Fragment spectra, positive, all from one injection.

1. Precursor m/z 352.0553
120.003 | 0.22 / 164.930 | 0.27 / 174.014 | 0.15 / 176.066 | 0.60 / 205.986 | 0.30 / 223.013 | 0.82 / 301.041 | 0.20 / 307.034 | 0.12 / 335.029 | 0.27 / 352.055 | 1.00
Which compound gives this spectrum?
Precursor loses NH3 to 335.029, CH3NO to 307.034, C5H7NO3 to 223.013. Candidate ion formulas, none certain: C12H19ClN3O3S2+, score 0.28. tR 0.7 min.

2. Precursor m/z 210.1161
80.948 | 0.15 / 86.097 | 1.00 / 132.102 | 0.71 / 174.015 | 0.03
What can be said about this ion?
Candidate ion formulas, none certain: C8H20NO3S+, score 0.81. Under C8H20NO3S+: main product ions: 132.102 C6H14NO2+, 86.097 C5H12N+. tR 0.9 min.

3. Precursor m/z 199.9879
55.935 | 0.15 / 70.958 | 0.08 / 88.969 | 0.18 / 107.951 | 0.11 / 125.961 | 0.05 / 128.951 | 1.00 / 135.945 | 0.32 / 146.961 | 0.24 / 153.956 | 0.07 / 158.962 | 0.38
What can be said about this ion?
Reads as inorganic or metal-containing ion. tR 1.6 min.

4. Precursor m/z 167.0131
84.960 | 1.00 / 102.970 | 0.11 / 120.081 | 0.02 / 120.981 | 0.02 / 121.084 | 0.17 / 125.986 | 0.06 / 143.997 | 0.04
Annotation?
Reads as inorganic or metal-containing ion. A better scan would help confirm this. tR 1.2 min.

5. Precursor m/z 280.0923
86.097 | 0.15 "C5H12N+" / 104.107 | 0.72 "C5H14NO+ choline" / 162.050 | 0.04 / 164.030 | 0.04 / 221.019 | 1.00 "C5H11NaO6P+ loss of C3H9N" / 280.092 | 0.50 "C8H20NNaO6P+ precursor"
Best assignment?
[M+Na]+ of C8H20NO6P, probably Glycero-3-phosphocholine, C[N+](C)(C)CCOP(=O)([O-])OCC(O)CO. Class: Glycerophospholipids. tR 0.7 min.
Structure candidates for C8H20NO6P [M+Na]+, most likely first: Glycero-3-phosphocholine, C[N+](C)(C)CCOP(=O)([O-])OCC(O)CO (0.83); something else (0.17)

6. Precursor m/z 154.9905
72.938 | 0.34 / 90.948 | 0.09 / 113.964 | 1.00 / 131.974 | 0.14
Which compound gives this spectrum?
Reads as inorganic or metal-containing ion. tR 3.1 min.

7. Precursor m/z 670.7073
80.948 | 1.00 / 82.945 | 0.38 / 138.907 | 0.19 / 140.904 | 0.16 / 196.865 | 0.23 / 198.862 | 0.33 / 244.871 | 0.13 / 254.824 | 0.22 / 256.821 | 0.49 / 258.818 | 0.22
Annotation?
Reads as inorganic or metal-containing ion. tR 0.7 min.

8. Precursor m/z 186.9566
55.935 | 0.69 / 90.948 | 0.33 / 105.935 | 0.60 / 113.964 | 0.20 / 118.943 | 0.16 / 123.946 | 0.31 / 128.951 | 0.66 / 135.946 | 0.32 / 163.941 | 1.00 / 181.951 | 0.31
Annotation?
Reads as inorganic or metal-containing ion. tR 3.2 min.

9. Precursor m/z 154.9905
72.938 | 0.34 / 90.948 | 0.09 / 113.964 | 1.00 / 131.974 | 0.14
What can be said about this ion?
Reads as inorganic or metal-containing ion. tR 1.2 min.

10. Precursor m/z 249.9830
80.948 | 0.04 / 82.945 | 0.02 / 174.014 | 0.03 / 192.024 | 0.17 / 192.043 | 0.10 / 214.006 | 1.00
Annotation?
Precursor loses HCl to 214.006. Candidate ion formulas, none certain: C12H6Cl2NO+, score 0.09. tR 0.7 min.

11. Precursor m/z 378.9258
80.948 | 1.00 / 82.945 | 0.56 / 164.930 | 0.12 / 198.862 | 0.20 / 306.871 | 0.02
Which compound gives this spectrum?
Reads as inorganic or metal-containing ion. tR 0.7 min.

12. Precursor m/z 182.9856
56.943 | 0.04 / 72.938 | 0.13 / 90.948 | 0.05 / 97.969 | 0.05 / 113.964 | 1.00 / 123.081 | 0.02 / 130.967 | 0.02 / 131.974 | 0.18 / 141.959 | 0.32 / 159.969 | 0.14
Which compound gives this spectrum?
Reads as inorganic or metal-containing ion. tR 2.6 min.

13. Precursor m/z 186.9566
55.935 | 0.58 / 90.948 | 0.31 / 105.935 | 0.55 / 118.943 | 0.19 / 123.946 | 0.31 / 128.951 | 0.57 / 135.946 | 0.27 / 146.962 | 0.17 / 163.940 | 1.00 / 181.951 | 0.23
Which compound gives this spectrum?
Reads as inorganic or metal-containing ion. tR 1.8 min.

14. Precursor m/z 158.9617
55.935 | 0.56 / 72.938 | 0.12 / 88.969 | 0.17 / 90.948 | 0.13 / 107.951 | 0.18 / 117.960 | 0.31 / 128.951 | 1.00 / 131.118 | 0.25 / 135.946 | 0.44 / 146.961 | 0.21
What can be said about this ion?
Reads as inorganic or metal-containing ion. tR 1.3 min.

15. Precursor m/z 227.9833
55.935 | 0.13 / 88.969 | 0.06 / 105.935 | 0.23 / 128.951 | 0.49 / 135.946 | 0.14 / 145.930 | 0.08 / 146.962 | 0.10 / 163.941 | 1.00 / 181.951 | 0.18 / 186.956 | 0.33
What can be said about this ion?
Reads as inorganic or metal-containing ion. tR 2.2 min.

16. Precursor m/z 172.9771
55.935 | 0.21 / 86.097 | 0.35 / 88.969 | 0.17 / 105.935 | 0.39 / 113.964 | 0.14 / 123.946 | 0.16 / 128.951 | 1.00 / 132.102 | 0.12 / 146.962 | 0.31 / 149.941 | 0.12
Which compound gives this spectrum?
Reads as inorganic or metal-containing ion. tR 0.9 min.

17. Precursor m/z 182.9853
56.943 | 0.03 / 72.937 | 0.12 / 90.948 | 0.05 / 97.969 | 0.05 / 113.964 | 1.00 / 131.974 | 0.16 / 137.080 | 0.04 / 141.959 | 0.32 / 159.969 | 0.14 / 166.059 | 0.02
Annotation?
Reads as inorganic or metal-containing ion. tR 1.1 min.

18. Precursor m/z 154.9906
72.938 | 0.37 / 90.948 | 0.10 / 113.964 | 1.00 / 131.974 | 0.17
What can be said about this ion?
Reads as inorganic or metal-containing ion. tR 2.8 min.

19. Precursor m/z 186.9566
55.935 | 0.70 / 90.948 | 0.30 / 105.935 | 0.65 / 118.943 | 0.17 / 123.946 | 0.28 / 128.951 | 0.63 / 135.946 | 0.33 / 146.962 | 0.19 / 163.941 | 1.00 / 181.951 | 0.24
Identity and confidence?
Reads as inorganic or metal-containing ion. tR 2.6 min.

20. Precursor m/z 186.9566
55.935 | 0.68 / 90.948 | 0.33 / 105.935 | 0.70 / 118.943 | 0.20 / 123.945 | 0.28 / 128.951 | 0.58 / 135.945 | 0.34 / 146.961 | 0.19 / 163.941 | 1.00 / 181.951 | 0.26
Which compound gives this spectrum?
Reads as inorganic or metal-containing ion. tR 1.2 min.

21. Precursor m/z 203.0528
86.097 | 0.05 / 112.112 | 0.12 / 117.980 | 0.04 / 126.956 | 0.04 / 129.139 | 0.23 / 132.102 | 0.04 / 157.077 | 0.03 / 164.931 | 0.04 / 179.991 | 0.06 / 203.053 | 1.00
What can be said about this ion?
No confident match or formula. tR 0.9 min.

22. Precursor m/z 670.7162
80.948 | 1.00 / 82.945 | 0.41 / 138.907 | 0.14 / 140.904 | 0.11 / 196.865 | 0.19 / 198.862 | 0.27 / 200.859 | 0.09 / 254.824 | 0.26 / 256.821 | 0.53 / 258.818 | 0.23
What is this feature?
Reads as inorganic or metal-containing ion. tR 0.7 min.

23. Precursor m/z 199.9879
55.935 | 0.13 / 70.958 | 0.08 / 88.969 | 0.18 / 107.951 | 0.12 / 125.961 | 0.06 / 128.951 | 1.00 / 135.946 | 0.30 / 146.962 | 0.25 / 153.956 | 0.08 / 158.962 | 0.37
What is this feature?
Reads as inorganic or metal-containing ion. tR 2.5 min.

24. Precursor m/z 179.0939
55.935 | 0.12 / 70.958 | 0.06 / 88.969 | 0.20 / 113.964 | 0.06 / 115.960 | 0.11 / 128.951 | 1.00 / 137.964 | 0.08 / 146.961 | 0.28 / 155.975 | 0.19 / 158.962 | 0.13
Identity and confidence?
Reads as inorganic or metal-containing ion. tR 0.6 min.

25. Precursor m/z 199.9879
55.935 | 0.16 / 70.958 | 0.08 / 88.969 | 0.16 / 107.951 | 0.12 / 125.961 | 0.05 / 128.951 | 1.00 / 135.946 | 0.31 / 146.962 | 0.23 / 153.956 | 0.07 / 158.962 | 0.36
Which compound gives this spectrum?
Reads as inorganic or metal-containing ion. tR 3.1 min.

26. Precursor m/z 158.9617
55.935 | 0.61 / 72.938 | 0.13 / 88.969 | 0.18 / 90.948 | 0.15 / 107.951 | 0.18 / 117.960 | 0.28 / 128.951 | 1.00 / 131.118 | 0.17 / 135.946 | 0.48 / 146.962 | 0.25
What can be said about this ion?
Reads as inorganic or metal-containing ion. tR 2.0 min.

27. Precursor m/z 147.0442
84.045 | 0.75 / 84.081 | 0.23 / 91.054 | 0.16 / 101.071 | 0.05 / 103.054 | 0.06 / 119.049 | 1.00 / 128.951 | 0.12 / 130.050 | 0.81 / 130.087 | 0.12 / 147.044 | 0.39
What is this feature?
Precursor loses CO to 119.049. tR 0.9 min.

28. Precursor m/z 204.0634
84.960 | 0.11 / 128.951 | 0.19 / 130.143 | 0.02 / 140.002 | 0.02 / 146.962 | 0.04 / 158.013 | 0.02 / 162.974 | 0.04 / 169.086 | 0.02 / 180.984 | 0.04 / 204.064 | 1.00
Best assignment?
The ion is C9H11NNaO3+. This ion alone may not settle the call. tR 0.9 min.

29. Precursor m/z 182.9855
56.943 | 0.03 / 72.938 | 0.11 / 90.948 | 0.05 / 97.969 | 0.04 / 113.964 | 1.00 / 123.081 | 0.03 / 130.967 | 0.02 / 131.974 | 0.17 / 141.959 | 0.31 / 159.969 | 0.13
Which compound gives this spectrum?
Reads as inorganic or metal-containing ion. tR 2.1 min.

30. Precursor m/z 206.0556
86.097 | 0.21 "C5H12N+" / 146.982 | 1.00 "C2H5NaO4P+ loss of C3H9N" / 164.930 | 0.03 / 206.056 | 0.38 "C5H14NNaO4P+ precursor"
Annotation?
[M+Na]+ of C5H14NO4P, probably Phosphocholine, C[N+](C)(C)CCOP(=O)([O-])O. Class: Organic phosphoric acids and derivatives. tR 0.6 min.
Structure candidates for C5H14NO4P [M+Na]+, most likely first: Phosphocholine, C[N+](C)(C)CCOP(=O)([O-])O (0.89); something else (0.11)

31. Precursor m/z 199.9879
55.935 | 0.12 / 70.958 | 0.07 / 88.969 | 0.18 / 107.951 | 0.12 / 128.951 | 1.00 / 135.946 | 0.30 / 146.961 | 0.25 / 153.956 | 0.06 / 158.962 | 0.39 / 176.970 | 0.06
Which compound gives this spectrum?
Reads as inorganic or metal-containing ion. tR 1.9 min.

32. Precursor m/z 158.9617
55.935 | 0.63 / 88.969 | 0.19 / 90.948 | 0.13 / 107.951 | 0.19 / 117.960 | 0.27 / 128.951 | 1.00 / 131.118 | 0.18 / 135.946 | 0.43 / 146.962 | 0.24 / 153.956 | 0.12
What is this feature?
Reads as inorganic or metal-containing ion. tR 2.8 min.

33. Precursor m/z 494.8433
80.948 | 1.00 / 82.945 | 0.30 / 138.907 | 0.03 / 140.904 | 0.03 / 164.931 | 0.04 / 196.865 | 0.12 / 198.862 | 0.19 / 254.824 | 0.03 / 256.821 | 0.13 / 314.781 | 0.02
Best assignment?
Reads as inorganic or metal-containing ion. tR 0.7 min.

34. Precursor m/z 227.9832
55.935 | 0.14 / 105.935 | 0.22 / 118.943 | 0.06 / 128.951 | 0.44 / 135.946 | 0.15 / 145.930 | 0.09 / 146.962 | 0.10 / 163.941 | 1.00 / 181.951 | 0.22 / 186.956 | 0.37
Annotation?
Reads as inorganic or metal-containing ion. tR 3.0 min.

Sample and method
Sample origin: Mus musculus
Acquired on: Q Exactive
Preparation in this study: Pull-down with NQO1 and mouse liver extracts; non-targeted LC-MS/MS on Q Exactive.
Run details: material: liver extract
Title: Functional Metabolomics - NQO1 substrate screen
